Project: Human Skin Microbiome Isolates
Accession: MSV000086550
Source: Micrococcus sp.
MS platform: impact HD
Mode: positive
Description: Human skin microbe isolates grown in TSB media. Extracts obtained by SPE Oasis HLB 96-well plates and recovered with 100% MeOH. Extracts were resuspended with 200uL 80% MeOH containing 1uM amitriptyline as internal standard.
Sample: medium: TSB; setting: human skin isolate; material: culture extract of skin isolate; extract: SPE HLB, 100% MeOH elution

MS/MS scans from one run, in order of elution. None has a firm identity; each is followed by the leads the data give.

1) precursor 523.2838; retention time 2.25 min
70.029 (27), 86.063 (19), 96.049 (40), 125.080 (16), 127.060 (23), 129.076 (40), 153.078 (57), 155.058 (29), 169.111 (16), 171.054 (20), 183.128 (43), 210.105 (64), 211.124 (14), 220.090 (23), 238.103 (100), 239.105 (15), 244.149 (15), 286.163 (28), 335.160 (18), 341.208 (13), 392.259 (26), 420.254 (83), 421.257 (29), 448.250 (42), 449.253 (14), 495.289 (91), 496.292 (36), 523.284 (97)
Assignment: Mass differences fit CO to 495.289, C2H5NO2 to 448.250. Low-mass fragments fit 70.029 C3H4NO+. No formula scored well. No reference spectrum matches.

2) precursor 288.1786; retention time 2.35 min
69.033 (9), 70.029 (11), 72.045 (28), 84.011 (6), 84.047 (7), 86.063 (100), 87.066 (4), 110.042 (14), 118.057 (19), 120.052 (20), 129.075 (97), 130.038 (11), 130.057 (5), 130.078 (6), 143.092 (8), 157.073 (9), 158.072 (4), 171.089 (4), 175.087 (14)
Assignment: Probably not a sample metabolite as such: magnesium adduct ion, MgC11H26N3O4+.

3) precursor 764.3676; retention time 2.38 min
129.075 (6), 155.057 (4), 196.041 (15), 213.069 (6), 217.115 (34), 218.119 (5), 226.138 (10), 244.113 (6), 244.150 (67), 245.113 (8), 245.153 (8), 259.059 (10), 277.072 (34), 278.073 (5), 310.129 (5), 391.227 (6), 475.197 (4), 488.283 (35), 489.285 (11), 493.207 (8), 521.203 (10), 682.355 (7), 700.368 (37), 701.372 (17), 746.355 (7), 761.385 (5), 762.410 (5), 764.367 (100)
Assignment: Mass differences fit H2O to 746.355. No formula scored well. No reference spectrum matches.

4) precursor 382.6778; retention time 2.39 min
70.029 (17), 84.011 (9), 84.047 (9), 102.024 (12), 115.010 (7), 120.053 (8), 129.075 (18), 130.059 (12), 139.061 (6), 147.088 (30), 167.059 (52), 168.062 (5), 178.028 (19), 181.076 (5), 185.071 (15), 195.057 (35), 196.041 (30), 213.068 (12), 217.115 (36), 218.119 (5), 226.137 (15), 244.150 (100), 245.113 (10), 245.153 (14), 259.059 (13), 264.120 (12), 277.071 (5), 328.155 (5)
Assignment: Low-mass fragments fit 139.061 C5H7N4O+, 70.029 C3H4NO+. No formula scored well. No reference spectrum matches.

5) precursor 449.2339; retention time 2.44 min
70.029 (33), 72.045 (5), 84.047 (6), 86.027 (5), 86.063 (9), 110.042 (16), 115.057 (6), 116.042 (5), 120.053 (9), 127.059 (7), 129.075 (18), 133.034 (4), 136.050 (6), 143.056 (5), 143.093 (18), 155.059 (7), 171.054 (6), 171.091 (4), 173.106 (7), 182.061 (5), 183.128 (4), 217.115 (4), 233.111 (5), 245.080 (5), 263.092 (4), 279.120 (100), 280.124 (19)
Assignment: Low-mass fragments fit 143.093 C5H11N4O+, 136.050 C6H6N3O+, 70.029 C3H4NO+. No formula scored well. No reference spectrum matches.

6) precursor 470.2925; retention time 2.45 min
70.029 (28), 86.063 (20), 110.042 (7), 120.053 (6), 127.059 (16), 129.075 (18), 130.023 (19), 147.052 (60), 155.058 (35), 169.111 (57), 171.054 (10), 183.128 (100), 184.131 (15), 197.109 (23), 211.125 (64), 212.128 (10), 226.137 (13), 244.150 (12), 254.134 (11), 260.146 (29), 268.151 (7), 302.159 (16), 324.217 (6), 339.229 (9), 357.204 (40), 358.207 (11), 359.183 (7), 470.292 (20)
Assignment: Low-mass fragments fit 70.029 C3H4NO+. No formula scored well. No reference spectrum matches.

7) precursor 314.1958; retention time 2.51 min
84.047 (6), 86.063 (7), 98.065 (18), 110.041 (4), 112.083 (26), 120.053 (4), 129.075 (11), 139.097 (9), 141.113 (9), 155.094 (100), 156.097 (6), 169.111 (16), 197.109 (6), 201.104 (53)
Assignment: Low-mass fragments fit 141.113 C6H13N4+, 139.097 C6H11N4+. No formula scored well. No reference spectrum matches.

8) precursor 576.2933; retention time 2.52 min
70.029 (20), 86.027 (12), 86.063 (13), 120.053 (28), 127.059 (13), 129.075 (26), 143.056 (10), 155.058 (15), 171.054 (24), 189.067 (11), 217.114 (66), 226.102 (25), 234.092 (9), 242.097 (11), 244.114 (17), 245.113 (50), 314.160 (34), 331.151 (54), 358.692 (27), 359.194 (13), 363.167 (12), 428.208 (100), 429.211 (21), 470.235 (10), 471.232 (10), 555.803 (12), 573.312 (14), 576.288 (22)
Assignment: Low-mass fragments fit 70.029 C3H4NO+. No formula scored well. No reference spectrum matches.
